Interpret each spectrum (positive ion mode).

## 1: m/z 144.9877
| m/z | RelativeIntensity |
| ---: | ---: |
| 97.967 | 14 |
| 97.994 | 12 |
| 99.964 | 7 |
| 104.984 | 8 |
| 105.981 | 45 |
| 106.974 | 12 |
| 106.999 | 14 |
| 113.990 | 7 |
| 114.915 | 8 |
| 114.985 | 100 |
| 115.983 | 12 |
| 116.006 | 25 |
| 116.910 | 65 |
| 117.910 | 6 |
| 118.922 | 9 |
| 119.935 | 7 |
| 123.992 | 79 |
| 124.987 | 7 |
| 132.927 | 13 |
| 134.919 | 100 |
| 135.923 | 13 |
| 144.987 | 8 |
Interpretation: Likely inorganic or metal-containing ion. Confidence 0.80. Elutes at 0.5 min.

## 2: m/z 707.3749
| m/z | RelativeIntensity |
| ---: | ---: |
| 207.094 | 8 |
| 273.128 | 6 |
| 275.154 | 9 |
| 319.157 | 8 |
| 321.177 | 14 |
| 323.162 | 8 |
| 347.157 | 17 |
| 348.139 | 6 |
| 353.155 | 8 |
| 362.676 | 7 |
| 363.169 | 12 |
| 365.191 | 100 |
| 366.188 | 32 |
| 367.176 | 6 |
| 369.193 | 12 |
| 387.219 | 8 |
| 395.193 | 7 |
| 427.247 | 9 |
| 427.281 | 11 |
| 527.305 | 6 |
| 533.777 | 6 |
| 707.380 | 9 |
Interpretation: Ranked ion formulas (unconfirmed): C34H60O13P+ 0.10. Elutes at 3.4 min.

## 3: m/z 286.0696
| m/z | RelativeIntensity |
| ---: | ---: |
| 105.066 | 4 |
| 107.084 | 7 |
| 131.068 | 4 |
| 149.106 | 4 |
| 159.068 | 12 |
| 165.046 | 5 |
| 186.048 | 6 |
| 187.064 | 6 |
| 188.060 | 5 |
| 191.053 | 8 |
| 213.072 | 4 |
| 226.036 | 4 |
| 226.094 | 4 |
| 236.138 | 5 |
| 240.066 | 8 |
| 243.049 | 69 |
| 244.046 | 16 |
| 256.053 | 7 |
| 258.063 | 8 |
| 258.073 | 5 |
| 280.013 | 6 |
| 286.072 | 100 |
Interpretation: Precursor loses CH2O2 to 240.066. Elutes at 4.1 min.

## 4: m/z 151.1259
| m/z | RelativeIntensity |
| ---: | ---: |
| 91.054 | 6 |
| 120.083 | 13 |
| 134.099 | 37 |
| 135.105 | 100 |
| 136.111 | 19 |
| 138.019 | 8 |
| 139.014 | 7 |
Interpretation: Precursor loses NH3 to 134.099, CH5N to 120.083. Elutes at 5.2 min.

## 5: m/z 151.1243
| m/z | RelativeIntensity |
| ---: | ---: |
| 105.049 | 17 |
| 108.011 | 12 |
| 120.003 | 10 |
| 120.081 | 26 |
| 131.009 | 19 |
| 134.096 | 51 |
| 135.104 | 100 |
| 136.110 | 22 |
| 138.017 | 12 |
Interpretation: Ranked ion formulas (unconfirmed): C9H15N2+ 0.64. If right, neutral C9H14N2, [M+H]+. If C9H15N2+: fragment formulas: 134.096 C9H12N+, 120.081 C8H10N+. Elutes at 5.2 min.

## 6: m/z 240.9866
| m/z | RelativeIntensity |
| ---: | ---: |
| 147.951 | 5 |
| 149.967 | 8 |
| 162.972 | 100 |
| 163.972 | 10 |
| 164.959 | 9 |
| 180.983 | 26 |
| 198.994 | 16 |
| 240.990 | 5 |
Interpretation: Likely inorganic or metal-containing ion. Confidence 0.80. Elutes at 6.1 min.

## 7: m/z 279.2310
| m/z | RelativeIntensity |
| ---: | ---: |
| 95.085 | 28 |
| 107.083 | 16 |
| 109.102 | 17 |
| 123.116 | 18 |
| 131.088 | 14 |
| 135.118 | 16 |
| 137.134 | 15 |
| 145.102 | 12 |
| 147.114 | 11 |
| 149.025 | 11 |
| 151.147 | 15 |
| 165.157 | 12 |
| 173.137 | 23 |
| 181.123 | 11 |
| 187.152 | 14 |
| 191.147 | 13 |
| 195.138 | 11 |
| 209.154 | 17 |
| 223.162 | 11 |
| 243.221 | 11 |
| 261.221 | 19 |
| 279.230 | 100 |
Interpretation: Composition C18H31O2+; not identified further. Elutes at 6.2 min.

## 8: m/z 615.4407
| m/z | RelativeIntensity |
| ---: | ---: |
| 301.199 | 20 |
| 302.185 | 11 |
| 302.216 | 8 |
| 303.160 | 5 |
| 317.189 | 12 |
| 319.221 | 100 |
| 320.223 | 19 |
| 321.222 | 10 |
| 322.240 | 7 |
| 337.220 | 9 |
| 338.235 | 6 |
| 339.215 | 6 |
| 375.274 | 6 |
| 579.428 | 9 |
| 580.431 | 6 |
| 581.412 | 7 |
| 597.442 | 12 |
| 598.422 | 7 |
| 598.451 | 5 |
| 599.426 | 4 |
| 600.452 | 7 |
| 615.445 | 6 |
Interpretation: No confident match or formula. Elutes at 6.2 min.

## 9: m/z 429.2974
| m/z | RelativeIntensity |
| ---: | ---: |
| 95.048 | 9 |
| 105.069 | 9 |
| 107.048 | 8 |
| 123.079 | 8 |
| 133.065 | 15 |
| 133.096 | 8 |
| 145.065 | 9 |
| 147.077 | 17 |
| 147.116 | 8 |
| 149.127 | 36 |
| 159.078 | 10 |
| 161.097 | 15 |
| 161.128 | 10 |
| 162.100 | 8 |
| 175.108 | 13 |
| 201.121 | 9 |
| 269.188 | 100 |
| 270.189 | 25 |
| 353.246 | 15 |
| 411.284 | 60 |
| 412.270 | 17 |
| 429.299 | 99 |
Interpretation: Precursor loses NH3 to 412.270. Ranked ion formulas (unconfirmed): C22H41N2O6+ 0.58. If right, neutral C22H40N2O6, [M+H]+. If C22H41N2O6+: fragment formulas: 412.270 C22H38NO6+, 411.284 C22H39N2O5+, 353.246 C19H33N2O4+, 201.121 C9H17N2O3+, 175.108 C7H15N2O3+, 161.128 C7H17N2O2+, 161.097 C11H13O+, 149.127 C6H17N2O2+, 147.116 C11H15+, 147.077 C5H11N2O3+, 145.065 C10H9O+, 133.096 C5H13N2O2+, 133.065 C9H9O+, 123.079 C8H11O+, 107.048 C7H7O+, 105.069 C8H9+, 95.048 C6H7O+. Elutes at 6.6 min.

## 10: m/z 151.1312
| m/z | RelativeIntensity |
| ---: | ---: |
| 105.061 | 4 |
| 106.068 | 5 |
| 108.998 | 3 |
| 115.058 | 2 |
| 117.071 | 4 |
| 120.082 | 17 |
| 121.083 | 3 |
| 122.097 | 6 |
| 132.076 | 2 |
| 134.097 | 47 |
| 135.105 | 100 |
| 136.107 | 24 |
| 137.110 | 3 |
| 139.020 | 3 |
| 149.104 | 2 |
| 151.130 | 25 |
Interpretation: Unassigned. Elutes at 7.4 min.

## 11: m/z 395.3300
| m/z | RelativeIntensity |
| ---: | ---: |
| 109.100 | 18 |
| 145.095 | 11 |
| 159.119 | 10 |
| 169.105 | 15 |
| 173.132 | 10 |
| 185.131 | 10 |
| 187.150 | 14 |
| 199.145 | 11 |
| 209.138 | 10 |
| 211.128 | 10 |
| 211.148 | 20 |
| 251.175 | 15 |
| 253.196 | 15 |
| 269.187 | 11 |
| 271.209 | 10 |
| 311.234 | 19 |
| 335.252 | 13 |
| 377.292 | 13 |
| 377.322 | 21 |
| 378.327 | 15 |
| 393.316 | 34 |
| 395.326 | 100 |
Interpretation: Ion formula probably C28H43O+. Elutes at 7.7 min.

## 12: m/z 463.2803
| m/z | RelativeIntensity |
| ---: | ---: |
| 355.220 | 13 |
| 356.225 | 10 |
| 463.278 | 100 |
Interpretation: C28H40NaO4+; most likely C28H40O4 as [M+Na]+. No structure assigned. Confidence 0.75. Elutes at 8.4 min.
Candidates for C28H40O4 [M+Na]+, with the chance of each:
- Jiangxienone, CC(C)C(C)C=CC(C)C1CCC2C(=CC(=O)OC3(C)CCC=CC3=O)C(=O)CCC21C 48%
- not listed 52%
Peak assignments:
- 355.220 C21H32NaO3+
- 463.278 precursor

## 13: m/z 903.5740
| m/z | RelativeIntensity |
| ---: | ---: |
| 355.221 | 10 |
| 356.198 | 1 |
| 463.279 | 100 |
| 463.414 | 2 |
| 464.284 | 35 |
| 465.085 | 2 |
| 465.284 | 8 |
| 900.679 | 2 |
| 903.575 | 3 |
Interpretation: C56H80NaO8+; most likely C28H40O4 as [2M+Na]+. No structure assigned. This ion alone may not settle the call. Confidence 0.70. Elutes at 8.4 min.
Peak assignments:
- 355.221 C21H32NaO3+
- 903.575 precursor

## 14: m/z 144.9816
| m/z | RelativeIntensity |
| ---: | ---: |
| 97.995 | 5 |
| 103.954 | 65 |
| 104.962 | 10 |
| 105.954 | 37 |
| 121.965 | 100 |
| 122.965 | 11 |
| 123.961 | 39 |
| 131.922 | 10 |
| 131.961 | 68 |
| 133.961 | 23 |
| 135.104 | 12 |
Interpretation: Likely inorganic or metal-containing ion. Confidence 0.80. Elutes at 12.1 min.

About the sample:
Species named by the depositors: Fungi
Acquired on: maXis
Study design: A collection of fungal isolates from varied environments profiled by LC-MS on a maXis instrument for the GNPS platform.
Method: maXis
Project: Fungi Collection
